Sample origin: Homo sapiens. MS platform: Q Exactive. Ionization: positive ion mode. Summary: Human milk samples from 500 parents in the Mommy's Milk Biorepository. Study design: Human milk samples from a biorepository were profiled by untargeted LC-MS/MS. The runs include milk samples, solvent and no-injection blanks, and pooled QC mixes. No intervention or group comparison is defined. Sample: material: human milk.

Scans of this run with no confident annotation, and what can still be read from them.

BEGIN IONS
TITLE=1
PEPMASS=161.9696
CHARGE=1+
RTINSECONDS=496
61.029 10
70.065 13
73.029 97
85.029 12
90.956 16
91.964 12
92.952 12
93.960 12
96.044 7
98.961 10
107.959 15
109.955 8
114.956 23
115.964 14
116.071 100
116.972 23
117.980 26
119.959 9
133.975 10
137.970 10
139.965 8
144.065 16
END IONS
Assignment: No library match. No confident formula. Mass differences fit CO2 to 117.980, CH2O2 to 115.964.

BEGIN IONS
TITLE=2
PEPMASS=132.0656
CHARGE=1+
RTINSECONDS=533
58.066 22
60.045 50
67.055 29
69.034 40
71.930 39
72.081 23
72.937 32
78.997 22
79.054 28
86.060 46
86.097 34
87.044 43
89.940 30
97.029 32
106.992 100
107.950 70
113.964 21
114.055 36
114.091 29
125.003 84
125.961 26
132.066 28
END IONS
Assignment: Likely formula C5H9NO3 ([M+H]+, ion C5H10NO3+).

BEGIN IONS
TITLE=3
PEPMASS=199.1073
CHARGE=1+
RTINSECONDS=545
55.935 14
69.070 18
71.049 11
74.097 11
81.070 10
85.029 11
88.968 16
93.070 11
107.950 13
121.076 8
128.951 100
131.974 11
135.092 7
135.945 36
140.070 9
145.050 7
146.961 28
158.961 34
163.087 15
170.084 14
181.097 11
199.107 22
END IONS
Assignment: Best ion formula, uncertain: C9H15N2O3+. This spectrum alone may not be enough to confirm it. Some main peaks are unassigned, so the spectrum may be mixed.

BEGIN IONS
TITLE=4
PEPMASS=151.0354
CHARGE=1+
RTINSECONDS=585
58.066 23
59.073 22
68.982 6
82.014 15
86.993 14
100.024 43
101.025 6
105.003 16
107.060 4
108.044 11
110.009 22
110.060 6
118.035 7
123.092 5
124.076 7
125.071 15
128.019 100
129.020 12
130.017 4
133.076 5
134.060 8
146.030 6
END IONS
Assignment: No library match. No confident formula.

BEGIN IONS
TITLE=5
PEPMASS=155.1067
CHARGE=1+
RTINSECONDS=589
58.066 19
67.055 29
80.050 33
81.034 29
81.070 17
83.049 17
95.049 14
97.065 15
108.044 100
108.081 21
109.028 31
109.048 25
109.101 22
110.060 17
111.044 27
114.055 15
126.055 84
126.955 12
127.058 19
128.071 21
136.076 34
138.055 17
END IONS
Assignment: Likely formula C9H14O2 ([M+H]+, ion C9H15O2+). Some main peaks are unassigned, so the spectrum may be mixed.

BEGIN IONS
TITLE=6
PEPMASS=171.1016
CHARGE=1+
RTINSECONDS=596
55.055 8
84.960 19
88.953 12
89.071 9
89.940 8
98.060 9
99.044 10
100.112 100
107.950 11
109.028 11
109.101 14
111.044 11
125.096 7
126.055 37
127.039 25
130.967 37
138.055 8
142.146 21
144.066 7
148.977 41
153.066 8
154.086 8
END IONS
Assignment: Likely formula C9H14O3 ([M+H]+, ion C9H15O3+). Some main peaks are unassigned, so the spectrum may be mixed.

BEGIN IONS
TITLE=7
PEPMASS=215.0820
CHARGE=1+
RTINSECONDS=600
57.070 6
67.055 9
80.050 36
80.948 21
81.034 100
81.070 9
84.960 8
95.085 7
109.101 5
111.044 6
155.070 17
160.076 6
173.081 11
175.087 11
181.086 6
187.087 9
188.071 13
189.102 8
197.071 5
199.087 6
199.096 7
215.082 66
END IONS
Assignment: The ion is C12H11N2O2+. This scan alone may not settle the call.
Peaks:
  m/z 215.082 C12H11N2O2+ precursor
  m/z 197.071 C12H9N2O+ (loss of H2O)
  m/z 188.071 C11H10NO2+ (loss of HCN)
  m/z 187.087 C11H11N2O+ (loss of CO)
  m/z 160.076 C10H10NO+ (loss of C2HNO)
  m/z 111.044 C6H7O2+
  m/z 81.034 C5H5O+
  m/z 80.050 C5H6N+
  m/z 67.055 C5H7+
